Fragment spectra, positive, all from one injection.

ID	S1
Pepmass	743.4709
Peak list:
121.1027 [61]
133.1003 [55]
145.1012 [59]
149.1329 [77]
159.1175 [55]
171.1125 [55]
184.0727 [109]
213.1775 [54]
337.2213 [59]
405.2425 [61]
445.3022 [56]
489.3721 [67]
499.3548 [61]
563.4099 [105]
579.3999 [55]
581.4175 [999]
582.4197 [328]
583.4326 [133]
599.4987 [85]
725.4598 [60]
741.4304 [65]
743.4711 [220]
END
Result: Neutral losses: C6H10O5 to 581.4175, C6H12O6 to 563.4099. Small ions: 159.1175 C12H15+, 149.1329 C11H17+, 145.1012 C11H13+. Retention time: 458 s.

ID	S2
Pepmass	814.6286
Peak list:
89.0603 [85]
103.0767 [58]
133.0866 [182]
147.1019 [86] = C7H15O3+
177.1128 [67]
184.0739 [999] = C5H15NO4P+
191.1280 [58] = C9H19O4+
627.5344 [46]
811.6078 [41]
814.6304 [101] = C46H89NO8P+ (precursor)
END
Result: C46H89NO8P+; most likely C46H88NO8P as [M+H]+. No structure assigned. Likely class: Glycerophospholipids. (p = 0.81). Retention time: 568 s.

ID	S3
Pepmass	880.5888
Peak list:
89.0616 [121]
129.0895 [68]
133.0865 [260]
147.1016 [139] = C7H15O3+
151.0843 [40]
177.1133 [99]
187.1161 [40]
188.0894 [62]
191.1284 [130] = C9H19O4+
220.0383 [56] = C7H11NO5P+
268.0595 [40] = C8H15NO7P+
286.0652 [55]
577.5194 [999] = C37H69O4+
578.5253 [413]
579.5251 [77]
599.5043 [51]
796.5479 [46]
880.6005 [45] = C45H87NO13P+ (precursor)
END
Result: Ion formula probably C45H87NO13P+. The call may need more than this one scan. (p = 0.55). Retention time: 568 s.

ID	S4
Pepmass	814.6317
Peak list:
89.0605 [101]
103.0759 [61] = C5H11O2+
133.0859 [231]
147.1023 [121] = C7H15O3+
177.1121 [88]
184.0738 [999] = C5H15NO4P+
185.0775 [103]
191.1287 [83] = C9H19O4+
814.6296 [122] = C46H89NO8P+ (precursor)
END
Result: C46H89NO8P+; most likely C46H88NO8P as [M+H]+. No structure assigned. Likely class: Glycerophospholipids. (p = 0.80). Retention time: 598 s.

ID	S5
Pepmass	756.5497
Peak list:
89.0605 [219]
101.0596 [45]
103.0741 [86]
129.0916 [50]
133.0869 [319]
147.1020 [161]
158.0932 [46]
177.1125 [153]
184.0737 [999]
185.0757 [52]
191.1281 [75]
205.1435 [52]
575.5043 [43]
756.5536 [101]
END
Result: Small ions: 147.1020 C7H15O3+, 133.0869 C6H13O3+, 129.0916 C7H13O2+, 89.0605 C4H9O2+. Commonly read as 133.0869 (polyethylene glycol unit), 89.0605 (polyethylene glycol unit), though other structures fit. Retention time: 602 s.

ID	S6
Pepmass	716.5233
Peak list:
73.0296 [59] = C3H5O2+
87.0454 [119]
89.0607 [366]
101.0582 [52]
103.0754 [170] = C5H11O2+
109.1026 [54]
133.0857 [519]
134.0906 [77]
147.1020 [225] = C7H15O3+
151.0850 [97]
158.0930 [56]
161.1192 [54]
165.1016 [99]
177.1149 [180]
180.1066 [86]
184.0738 [884] = C5H15NO4P+
191.1273 [199]
199.0931 [95]
263.2376 [84] = C18H31O+
306.2789 [76] = C20H36NO+
337.2679 [67]
575.5010 [999]
576.5048 [367]
577.5132 [106]
599.5017 [295]
600.5032 [144]
605.5480 [57]
621.4859 [152] = C34H70O7P+ (C5H5NO lost)
END
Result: The ion is C39H75NO8P+. Likely class: Glycerophospholipids. (p = 0.99). Retention time: 606 s.

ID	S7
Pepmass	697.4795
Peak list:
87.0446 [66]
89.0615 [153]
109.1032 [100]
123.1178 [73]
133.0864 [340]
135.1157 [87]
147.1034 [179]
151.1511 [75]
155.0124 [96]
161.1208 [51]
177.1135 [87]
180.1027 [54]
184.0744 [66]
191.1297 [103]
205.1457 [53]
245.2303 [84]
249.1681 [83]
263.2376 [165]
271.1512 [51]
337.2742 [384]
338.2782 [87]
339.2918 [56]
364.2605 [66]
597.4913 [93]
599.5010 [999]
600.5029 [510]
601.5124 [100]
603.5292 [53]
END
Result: Ion formula probably C39H70O8P+. Retention time: 611 s.

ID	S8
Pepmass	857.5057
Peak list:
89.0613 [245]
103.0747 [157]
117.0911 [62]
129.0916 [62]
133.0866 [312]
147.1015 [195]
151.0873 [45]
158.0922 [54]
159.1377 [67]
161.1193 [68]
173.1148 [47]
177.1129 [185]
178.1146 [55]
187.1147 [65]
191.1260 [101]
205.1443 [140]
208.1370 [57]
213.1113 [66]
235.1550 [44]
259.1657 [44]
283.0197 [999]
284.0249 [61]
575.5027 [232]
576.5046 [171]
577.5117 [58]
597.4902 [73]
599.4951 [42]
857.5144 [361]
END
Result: Small ions: 158.0922 C6H12N3O2+, 133.0866 C6H13O3+, 129.0916 C7H13O2+. Commonly read as 133.0866 (polyethylene glycol unit), though other structures fit. Retention time: 626 s.

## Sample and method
Source given for the study: food metagenome
Instrument: maXis
Preparation in this study: Standard ethanol extraction; C18 reversed-phase UHPLC on a Bruker maXis Impact, positive-mode LC-MS/MS.
Method: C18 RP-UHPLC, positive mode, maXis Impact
Material: Herb salt, large amount
Extract: ethanol
Project: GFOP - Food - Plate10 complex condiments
